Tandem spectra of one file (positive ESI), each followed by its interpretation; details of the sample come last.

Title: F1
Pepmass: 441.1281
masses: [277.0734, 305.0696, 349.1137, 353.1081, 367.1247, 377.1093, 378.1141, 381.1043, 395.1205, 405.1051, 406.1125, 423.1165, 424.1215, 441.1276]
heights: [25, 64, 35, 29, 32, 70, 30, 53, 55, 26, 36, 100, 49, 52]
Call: Mass differences fit H2O to 423.1165, CH2O2 to 395.1205, C2H4O2 to 381.1043, CH2O2 + H2O to 377.1093. tR 4.9 min.

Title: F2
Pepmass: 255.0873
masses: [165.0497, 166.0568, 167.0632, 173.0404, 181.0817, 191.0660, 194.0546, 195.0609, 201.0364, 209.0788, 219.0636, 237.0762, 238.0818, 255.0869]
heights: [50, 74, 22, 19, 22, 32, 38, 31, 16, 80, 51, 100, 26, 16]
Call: C12H15O6+; most likely C12H14O6 as [M+H]+. No structure assigned. Much of the strong signal is not assigned to this ion. tR 4.6 min.

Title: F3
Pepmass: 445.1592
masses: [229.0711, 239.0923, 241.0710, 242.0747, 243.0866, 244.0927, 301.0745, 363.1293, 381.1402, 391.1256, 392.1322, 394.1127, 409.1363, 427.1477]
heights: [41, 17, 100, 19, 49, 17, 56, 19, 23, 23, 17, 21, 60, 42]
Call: Mass differences fit H2O to 427.1477, 2 H2O to 409.1363, 3 H2O to 391.1256. Formula candidates: C20H24F3N2O6+ (score 0.08, explains 96%). tR 5.1 min.

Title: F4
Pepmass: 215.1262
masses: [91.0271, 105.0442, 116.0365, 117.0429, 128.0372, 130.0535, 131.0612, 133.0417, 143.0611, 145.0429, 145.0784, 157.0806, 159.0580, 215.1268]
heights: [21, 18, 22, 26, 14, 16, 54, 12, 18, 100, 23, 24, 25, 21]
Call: By mass alone: 105.0442 C6H5N2+. tR 6.4 min.

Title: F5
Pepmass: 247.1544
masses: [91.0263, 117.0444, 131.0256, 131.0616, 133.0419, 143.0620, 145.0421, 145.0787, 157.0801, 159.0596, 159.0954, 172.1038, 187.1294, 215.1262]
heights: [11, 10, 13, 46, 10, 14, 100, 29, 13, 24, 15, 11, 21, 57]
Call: By mass alone: 117.0444 C7H5N2+. tR 4.5 min.

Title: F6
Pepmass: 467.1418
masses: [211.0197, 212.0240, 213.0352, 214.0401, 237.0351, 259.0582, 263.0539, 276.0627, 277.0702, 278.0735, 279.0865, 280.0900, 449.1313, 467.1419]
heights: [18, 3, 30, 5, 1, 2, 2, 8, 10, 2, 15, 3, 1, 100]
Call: Formula candidates: C19H23N4O10+ (score 0.68, explains 93%). Top candidate: [M+H]+ of C19H22N4O10. Assuming C19H23N4O10+: fragment formulas: 449.1313 C19H21N4O9+, 279.0865 C14H15O6+, 277.0702 C14H13O6+, 237.0351 C6H9N2O8+, 213.0352 C4H9N2O8+, 211.0197 C4H7N2O8+. tR 5.1 min.

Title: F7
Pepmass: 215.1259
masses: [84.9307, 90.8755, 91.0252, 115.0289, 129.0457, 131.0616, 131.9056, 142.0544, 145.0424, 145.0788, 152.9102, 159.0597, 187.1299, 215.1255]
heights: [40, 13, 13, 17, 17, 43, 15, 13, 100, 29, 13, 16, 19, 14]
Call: Mass differences fit CO to 187.1299. tR 9.7 min.

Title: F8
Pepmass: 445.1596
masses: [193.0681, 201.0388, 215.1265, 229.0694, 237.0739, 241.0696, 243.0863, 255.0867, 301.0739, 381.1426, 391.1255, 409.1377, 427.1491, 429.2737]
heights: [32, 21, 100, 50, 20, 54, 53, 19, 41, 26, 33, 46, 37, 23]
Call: Mass differences fit H2O to 427.1491, 2 H2O to 409.1377, 3 H2O to 391.1255, CH2O2 + H2O to 381.1426. tR 4.8 min.

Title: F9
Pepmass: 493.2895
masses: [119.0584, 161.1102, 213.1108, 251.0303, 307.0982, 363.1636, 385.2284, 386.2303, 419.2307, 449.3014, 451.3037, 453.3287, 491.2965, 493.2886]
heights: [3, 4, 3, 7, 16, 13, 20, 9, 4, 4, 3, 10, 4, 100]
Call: Unassigned. tR 5.8 min.

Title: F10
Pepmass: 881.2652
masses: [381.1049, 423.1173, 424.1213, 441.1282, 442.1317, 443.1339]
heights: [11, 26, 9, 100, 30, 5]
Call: [M+H]+ of C40H40N12O8S2, probably O=S(=O)(O)c1cc(Nc2nc(Nc3ccccc3)nc(N3CCOCC3)n2)ccc1C=Cc1ccc(Nc2nc(Nc3ccccc3)nc(N3CCOCC3)n2)cc1S(=O)(=O)O. tR 4.9 min.
Possible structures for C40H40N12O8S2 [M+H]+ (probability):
O=S(=O)(O)c1cc(Nc2nc(Nc3ccccc3)nc(N3CCOCC3)n2)ccc1C=Cc1ccc(Nc2nc(Nc3ccccc3)nc(N3CCOCC3)n2)cc1S(=O)(=O)O: 0.70
something else: 0.30

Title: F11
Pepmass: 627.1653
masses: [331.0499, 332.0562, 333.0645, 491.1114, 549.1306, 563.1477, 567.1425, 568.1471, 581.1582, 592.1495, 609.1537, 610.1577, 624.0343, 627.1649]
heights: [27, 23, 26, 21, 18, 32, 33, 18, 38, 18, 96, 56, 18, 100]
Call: Mass differences fit H2O to 609.1537, CH2O2 to 581.1582, C2H4O2 to 567.1425, CH2O2 + H2O to 563.1477. Formula candidates: C33H27N2O11+ (score 0.18, explains 96%). tR 5.2 min.

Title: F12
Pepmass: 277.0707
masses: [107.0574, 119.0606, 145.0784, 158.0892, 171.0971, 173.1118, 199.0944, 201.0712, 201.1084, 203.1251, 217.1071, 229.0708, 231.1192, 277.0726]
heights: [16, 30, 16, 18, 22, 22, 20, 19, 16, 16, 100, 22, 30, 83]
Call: By mass alone: 119.0606 C7H7N2+. tR 4.5 min.

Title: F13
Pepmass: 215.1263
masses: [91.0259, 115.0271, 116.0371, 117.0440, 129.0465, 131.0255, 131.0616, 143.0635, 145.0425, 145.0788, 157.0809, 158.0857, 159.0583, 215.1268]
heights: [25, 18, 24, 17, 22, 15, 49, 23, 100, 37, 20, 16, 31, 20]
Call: Unassigned. tR 5.7 min.

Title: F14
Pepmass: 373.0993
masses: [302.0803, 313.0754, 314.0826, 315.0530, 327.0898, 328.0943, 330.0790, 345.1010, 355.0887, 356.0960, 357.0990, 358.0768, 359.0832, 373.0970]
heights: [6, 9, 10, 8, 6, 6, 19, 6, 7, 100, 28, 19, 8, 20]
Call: Tentative composition C22H14FN2O3+. tR 5.3 min.
Peak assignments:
m/z 302.0803 C19H12NO3+ loss of C3H2FN
m/z 314.0826 C20H12NO3+ loss of C2H2FN
m/z 330.0790 C20H11FN2O2+•
m/z 355.0887 C22H12FN2O2+ loss of H2O
m/z 356.0960 C22H13FN2O2+•
m/z 358.0768 C21H11FN2O3+•
m/z 359.0832 C21H12FN2O3+ loss of CH2
m/z 373.0970 C22H14FN2O3+ (precursor)

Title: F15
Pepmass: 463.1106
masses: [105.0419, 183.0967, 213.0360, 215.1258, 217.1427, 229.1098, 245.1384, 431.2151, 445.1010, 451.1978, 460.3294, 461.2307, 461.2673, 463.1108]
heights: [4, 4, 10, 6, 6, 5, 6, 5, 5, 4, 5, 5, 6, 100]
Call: No annotation. tR 5.3 min.

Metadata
Sample origin: Heterobasidion occidentale
Acquired on: impact HD
Run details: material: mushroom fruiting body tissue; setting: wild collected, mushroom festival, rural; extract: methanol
Title: Mount Pisgah Mushrooms 2019 Samples
Tags: Mushrooms, Mount Pisgah
